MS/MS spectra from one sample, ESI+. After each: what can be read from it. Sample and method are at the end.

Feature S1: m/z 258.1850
strong (>30%): 258.185 [C17H24NO+ (precursor)]
medium (5-30%): 199.112 [C14H15O+ loss of C3H9N] 201.127 [C14H17O+ loss of C3H7N]
weak (<5%): 129.062 133.064 [C9H9O+] 145.062 157.069 159.015 159.081 [C11H11O+ loss of C6H13N] 171.073 171.116 [C13H15+ loss of C4H9NO] 185.098 200.120 200.971 202.122 [C13H16NO+ loss of C4H8] 215.087 227.124 236.990 240.126 256.122
ID: The ion is C17H24NO+. This scan alone may not settle the call. tR 2.6 min.

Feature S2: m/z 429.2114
strong (>30%): 235.170 [C15H23O2+]
medium (5-30%): 101.017 149.131 [C11H17+] 159.025 159.115 [C12H15+] 161.116 [C8H17O3+] 180.145 205.163 211.127 217.162 236.171 250.148 253.177 [C15H25O3+] 254.177 266.916 273.990 324.020 326.891 335.039 371.003 411.209 427.289 429.216
weak (<5%): 119.073 158.927 235.102 284.932 411.183
ID: Ion formula probably C21H33O9+. tR 2.6 min.

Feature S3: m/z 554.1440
strong (>30%): 360.101 554.145 [C23H28N3O11S+ (precursor)]
medium (5-30%): 149.069 [C8H9N2O+] 150.073 228.031 [C9H10NO4S+] 252.112 [C15H14N3O+] 281.113 296.136 [C17H18N3O2+] 300.165 357.130 358.091 361.101 374.110 376.096 378.111 [C17H20N3O5S+] 379.117 404.070 437.918
weak (<5%): 229.035 314.871 342.124 354.931 365.057 [C15H13N2O9+] 380.114 412.444 444.545 519.494 552.122
ID: Ion formula probably C23H28N3O11S+. tR 2.6 min.

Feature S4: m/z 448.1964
strong (>30%): 272.163 [C17H22NO2+] 448.197 [C23H30NO8+ (precursor)]
medium (5-30%): 199.107 201.128 [C14H17O+] 227.140 [C16H19O+] 273.167
weak (<5%): 111.075 133.063 [C9H9O+] 141.026 159.025 164.090 [C6H14NO4+] 172.088 199.021 [C8H7O6+] 202.132 205.012 228.143 229.060 247.030 250.044 315.107 [C14H19O8+] 340.977 358.169 374.879 402.989 404.134 [C20H22NO8+ loss of C3H8] 419.102 429.198 438.046
ID: Likely formula C23H29NO8 ([M+H]+, ion C23H30NO8+). This scan alone may not settle the call. tR 2.7 min.

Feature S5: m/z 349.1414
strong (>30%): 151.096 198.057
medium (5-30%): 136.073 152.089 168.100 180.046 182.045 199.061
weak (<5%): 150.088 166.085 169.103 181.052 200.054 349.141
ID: Ion formula probably C20H22NaO4+. This ion alone may not settle the call. Some main peaks are unassigned, so the spectrum may be mixed. tR 2.7 min.

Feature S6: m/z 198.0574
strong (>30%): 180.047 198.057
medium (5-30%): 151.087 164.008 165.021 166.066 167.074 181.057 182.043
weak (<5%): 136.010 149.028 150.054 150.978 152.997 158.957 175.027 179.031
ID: The ion is C9H12NO2S+. This scan alone may not settle the call. tR 2.7 min.

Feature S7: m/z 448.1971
strong (>30%): 272.165 [C17H22NO2+] 448.199 [C23H30NO8+ (precursor)]
medium (5-30%): 200.031 201.124 267.109
weak (<5%): 127.005 227.144 [C16H19O+] 245.091 254.157 263.049 264.998 268.101 [C9H18NO8+] 273.172 274.143 [C16H20NO3+] 275.145 [C13H23O6+] 283.136 [C11H23O8+] 305.162 332.038 339.919 386.063 389.120 [C20H21O8+ loss of C3H9N] 413.048 422.925 430.252 431.231 432.075
ID: Likely formula C23H29NO8 ([M+H]+, ion C23H30NO8+). This scan alone may not settle the call. tR 2.7 min.

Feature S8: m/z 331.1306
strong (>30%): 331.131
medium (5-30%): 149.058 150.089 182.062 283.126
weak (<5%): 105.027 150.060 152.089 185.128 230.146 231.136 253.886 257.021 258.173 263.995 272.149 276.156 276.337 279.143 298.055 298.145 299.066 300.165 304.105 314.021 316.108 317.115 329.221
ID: Ion formula probably C17H20N3O2S+. The selected precursor is its M+1 isotope peak. tR 2.7 min.

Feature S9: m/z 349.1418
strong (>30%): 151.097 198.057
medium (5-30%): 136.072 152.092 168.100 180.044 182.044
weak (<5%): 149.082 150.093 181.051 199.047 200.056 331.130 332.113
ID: Ion formula probably C20H22NaO4+. This ion alone may not settle the call. Some main peaks are unassigned, so the spectrum may be mixed. tR 2.8 min.

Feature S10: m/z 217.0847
strong (>30%): 171.080 [C12H11O+ loss of CH2O2]
medium (5-30%): 105.032 [C7H5O+] 110.955 172.083 176.932 203.038 211.020
weak (<5%): 177.981 199.077
ID: Likely formula C13H12O3 ([M+H]+, ion C13H13O3+). This scan alone may not settle the call. tR 2.8 min.
Chance of each structure for C13H12O3 [M+H]+: 2-(naphthalen-2-yloxy)propanoic acid, CC(Oc1ccc2ccccc2c1)C(=O)O, p=0.28 | spiro[cyclopentane-1,4'-isochromene]-1',3'-dione, O=C1OC(=O)C2(CCCC2)c2ccccc21, p=0.03 | something else, p=0.69

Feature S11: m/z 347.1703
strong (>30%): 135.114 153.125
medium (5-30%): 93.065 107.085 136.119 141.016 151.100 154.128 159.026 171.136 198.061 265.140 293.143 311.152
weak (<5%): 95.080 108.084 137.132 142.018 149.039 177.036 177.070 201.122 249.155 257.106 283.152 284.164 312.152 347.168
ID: Ion formula probably C16H27O8+. This scan alone may not settle the call. tR 2.8 min.

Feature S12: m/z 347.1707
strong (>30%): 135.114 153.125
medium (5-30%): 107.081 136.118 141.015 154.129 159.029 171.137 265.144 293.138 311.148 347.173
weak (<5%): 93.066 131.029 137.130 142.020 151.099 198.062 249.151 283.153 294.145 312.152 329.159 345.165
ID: Likely formula C16H26O8 ([M+H]+, ion C16H27O8+). Some main peaks are unassigned, so the spectrum may be mixed. tR 2.8 min.

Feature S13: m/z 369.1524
strong (>30%): 369.152 [C16H26NaO8+ (precursor)]
medium (5-30%): 193.117 [C10H18NaO2+] 199.023 [C8H7O6+]
weak (<5%): 98.036 99.109 137.017 171.064 180.973 181.012 189.012 194.114 194.133 195.996 200.019 203.020 211.131 214.018 217.035 [C8H9O7+] 217.071 [C9H13O6+] 235.132 270.125 270.997 304.066 326.109 330.000 348.995 351.992 367.103
ID: Ion formula probably C16H26NaO8+. tR 2.8 min.

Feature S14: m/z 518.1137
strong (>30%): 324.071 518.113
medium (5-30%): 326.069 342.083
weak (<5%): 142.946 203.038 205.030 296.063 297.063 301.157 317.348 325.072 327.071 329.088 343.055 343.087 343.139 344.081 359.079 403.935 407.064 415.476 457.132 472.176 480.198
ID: The ion is C24H22ClFN3O7+. tR 2.8 min.

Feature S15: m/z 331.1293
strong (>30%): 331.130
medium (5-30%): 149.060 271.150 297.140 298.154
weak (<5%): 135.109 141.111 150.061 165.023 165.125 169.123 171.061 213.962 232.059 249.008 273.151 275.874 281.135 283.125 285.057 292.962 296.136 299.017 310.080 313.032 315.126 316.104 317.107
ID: Losses from the precursor: H2S to 297.140, CH4S to 283.125. No formula scored well. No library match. tR 2.8 min.

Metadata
Sample origin: Homo sapiens
Mass spectrometer: maXis
Run details: clinical group: healthy; material: urine
Title: DrugMetabolism
Tags: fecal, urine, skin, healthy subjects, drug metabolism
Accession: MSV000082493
